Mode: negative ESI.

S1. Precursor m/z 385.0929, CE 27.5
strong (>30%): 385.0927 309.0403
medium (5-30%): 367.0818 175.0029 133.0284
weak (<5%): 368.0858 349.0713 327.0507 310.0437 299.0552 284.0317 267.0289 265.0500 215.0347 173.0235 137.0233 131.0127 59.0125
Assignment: Ion C20H17O8-, likely [M-H]- of C20H18O8; structure open.
Structure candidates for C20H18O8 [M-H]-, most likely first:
versicolorone, CC(=O)CCC(CO)c1c(O)cc2c(c1O)C(=O)c1c(O)cc(O)cc1C2=O (15%)
CCC1(O)CC(O)c2cc3c(c(O)c2C1O)C(=O)c1c(O)ccc(O)c1C3=O (12%)
none of these (73%)
Peaks:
385.0927 C20H17O8- (precursor)
367.0818 C20H15O7-
349.0713 C20H13O6-
327.0507 C17H11O7-
309.0403 C17H9O6-
299.0552 C16H11O6-
265.0500 C16H9O4-
215.0347 C12H7O4-

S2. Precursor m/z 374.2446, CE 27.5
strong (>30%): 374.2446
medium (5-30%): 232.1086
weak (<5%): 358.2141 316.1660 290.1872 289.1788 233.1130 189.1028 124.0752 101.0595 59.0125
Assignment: Ion C21H32N3O3-, likely [M-H]- of C21H33N3O3; structure open. Likely class: Benzene and substituted derivatives.
Structure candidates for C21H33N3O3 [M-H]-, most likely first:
CC(C)(C)C(=O)Nc1cc(NC(=O)C(C)(C)C)cc(NC(=O)C(C)(C)C)c1 (47%)
CC(C)(C)C(=O)Nc1ccc(NC(=O)C(C)(C)C)c(NC(=O)C(C)(C)C)c1 (4%)
N-[3,5-bis(2-methylbutanoylamino)phenyl]-2-methylbutanamide, CCC(C)C(=O)Nc1cc(NC(=O)C(C)CC)cc(NC(=O)C(C)CC)c1 (4%)
none of these (45%)
Peaks:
374.2446 C21H32N3O3- (precursor)
358.2141 C20H28N3O3-
316.1660 C17H22N3O3-
290.1872 C16H24N3O2-
289.1788 C16H23N3O2-•
232.1086 C12H14N3O2-
189.1028 C11H13N2O-

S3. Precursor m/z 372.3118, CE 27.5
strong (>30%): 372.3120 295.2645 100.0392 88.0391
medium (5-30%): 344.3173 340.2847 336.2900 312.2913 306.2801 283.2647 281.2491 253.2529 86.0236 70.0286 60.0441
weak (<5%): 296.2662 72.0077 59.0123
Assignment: Composition C21H42NO4-; not identified further.

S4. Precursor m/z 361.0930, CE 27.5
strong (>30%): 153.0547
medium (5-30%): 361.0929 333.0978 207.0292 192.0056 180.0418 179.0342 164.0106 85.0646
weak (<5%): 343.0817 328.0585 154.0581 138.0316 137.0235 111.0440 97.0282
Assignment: Ion C18H17O8-, likely [M-H]- of C18H18O8; structure open.

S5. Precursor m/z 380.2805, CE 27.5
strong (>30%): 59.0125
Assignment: Ion C22H38NO4-, likely [M-H]- of C22H39NO4; structure open.

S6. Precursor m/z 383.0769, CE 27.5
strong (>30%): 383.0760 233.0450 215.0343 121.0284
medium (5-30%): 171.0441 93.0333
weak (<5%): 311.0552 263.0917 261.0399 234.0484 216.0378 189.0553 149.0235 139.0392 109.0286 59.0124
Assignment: Ion C20H15O8-, likely [M-H]- of C20H16O8; structure open.
Structure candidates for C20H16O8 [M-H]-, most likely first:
SEK 15, Cc1cc(O)cc(O)c1C(=O)c1c(O)cc(O)cc1Cc1cc(O)cc(=O)o1 (21%)
none of these (79%)
Peaks:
383.0760 C20H15O8- (precursor)
233.0450 C12H9O5-
215.0343 C12H7O4-

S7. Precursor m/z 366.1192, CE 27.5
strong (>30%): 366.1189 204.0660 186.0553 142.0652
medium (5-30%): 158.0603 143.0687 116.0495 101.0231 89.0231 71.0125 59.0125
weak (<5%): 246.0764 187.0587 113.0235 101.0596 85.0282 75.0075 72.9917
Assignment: Mass differences fit C6H10O5 to 204.0660, C6H12O6 to 186.0553.

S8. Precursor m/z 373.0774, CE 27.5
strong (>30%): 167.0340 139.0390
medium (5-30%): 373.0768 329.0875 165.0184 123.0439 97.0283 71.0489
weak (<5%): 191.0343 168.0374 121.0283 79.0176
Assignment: Mass differences fit CO2 to 329.0875. Ranked ion formulas (unconfirmed): C17H14FN4O3S- (98% of fragment height).

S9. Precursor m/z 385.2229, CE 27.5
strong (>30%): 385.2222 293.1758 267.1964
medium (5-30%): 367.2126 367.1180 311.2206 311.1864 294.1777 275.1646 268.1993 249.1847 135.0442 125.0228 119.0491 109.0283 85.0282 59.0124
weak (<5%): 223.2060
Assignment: Ranked ion formulas (unconfirmed): C20H33O7- (45% of fragment height). The first would be C20H34O7 as [M-H]-. If C20H33O7-: fragment formulas: 367.2126 C20H31O6-, 311.1864 C17H27O5-, 293.1758 C17H25O4-, 275.1646 C17H23O3-, 267.1964 C16H27O3-, 223.2060 C15H27O-.

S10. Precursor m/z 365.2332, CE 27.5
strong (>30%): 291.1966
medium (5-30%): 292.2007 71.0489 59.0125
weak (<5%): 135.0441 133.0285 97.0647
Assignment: Ranked ion formulas (unconfirmed): C21H33O5- (34% of fragment height). The first would be C21H34O5 as [M-H]-.

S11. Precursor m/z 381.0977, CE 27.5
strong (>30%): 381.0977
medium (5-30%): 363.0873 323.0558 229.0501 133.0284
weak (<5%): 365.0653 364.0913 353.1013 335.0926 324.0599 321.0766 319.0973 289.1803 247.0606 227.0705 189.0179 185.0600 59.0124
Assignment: Ion C21H17O7-, likely [M-H]- of C21H18O7; structure open.
Peaks:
381.0977 C21H17O7- (precursor)
363.0873 C21H15O6-
335.0926 C20H15O5-
323.0558 C18H11O6-
321.0766 C19H13O5-
319.0973 C20H15O4-
247.0606 C13H11O5-
229.0501 C13H9O4-
227.0705 C14H11O3-
185.0600 C12H9O2-

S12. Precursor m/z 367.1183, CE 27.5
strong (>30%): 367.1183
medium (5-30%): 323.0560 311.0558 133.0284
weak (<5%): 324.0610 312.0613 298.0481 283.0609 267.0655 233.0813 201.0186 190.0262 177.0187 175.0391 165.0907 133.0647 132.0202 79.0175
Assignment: Ion C21H19O6-, likely [M-H]- of C21H20O6; structure open.

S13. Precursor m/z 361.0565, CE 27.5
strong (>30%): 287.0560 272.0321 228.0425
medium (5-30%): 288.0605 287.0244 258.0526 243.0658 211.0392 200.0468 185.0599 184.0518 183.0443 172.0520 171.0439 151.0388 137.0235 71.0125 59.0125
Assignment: Mass differences fit C2H2O3 to 287.0560.

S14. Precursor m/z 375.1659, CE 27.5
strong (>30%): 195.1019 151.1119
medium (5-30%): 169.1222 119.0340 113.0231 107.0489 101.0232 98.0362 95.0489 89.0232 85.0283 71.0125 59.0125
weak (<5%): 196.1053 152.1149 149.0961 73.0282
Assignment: Mass differences fit C6H12O6 to 195.1019. By mass alone: 98.0362 C3H4N3O-.

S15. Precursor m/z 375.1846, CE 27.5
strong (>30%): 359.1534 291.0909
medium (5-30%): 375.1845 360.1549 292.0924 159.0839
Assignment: Ranked ion formulas (unconfirmed): C18H31O6S- (60% of fragment height).

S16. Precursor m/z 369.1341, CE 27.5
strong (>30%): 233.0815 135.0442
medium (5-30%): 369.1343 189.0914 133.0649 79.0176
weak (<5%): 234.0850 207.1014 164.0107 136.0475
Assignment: Composition C21H21O6-; not identified further.

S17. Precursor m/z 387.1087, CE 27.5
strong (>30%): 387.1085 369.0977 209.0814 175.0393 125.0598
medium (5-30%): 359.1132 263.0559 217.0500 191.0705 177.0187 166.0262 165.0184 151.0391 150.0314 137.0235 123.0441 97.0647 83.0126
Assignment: Ion formula probably C20H19O8-. Likely class: Flavonoids.
Peaks:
387.1085 C20H19O8- (precursor)
369.0977 C20H17O7-
359.1132 C19H19O7-
263.0559 C13H11O6-
217.0500 C12H9O4-
209.0814 C11H13O4-
191.0705 C11H11O3-
177.0187 C9H5O4-
175.0393 C10H7O3-
150.0314 C8H6O3-•
137.0235 C7H5O3-

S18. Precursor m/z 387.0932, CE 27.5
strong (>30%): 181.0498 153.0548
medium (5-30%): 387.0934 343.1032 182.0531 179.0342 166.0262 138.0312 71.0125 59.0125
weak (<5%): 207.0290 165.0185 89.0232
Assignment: Ion C16H19O11-, likely [M-H]- of C16H20O11; structure open.
Peaks:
387.0934 C16H19O11- (precursor)
343.1032 C15H19O9-
181.0498 C9H9O4-
179.0342 C9H7O4-
166.0262 C8H6O4-•
165.0185 C8H5O4-
153.0548 C8H9O3-

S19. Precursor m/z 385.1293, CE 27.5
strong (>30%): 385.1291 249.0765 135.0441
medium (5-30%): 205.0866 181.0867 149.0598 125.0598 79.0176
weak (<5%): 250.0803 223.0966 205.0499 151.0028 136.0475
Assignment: Ion formula probably C21H21O7-.

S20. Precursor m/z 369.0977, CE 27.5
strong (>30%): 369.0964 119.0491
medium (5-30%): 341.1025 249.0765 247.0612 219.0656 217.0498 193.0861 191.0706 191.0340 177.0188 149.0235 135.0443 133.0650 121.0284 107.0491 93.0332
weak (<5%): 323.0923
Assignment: Composition C20H17O7-; not identified further.

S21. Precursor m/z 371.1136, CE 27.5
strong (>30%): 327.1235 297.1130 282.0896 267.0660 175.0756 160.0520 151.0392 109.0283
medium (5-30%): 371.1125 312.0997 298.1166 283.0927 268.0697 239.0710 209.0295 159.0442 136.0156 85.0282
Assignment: Mass differences fit CO2 to 327.1235, C2H2O3 to 297.1130, C5H8O4 to 239.0710.

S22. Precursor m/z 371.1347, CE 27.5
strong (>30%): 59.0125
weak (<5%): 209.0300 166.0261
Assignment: Ion formula probably C17H23O9-.

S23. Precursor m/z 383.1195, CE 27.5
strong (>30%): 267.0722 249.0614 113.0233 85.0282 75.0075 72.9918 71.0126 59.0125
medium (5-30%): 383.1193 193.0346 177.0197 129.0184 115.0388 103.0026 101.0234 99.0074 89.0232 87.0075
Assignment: Ion formula probably C14H23O12-.

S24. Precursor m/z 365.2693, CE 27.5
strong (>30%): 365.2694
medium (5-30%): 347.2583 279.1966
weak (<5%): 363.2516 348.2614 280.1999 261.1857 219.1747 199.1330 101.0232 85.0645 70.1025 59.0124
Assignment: Mass differences fit H2O to 347.2583. Ranked ion formulas (unconfirmed): C22H37O4- (41% of fragment height). If C22H37O4-: peaks explained: 347.2583 C22H35O3-, 279.1966 C17H27O3-, 261.1857 C17H25O2-, 219.1747 C15H23O-.

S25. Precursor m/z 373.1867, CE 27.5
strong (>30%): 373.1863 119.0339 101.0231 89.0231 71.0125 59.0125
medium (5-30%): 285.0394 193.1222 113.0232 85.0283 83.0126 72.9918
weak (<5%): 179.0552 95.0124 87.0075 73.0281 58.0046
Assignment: Ion formula probably C18H29O8-. The call may need more than this one scan.

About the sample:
Study organism: Cyperus rotundus
Mass spectrometer: Q Exactive
Dataset: Reference metabolome of Cyperus rotundus, several tissues, redundant spectra removed
